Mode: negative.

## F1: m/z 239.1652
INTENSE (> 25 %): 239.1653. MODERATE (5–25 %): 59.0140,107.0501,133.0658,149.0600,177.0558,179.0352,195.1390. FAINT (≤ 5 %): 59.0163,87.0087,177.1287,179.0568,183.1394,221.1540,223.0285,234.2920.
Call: Ion formula probably C14H23O3-. Energy setting: 27.5.

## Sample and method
Source given for the study: Selaginella moellendorffii
Acquired on: Q Exactive
Dataset: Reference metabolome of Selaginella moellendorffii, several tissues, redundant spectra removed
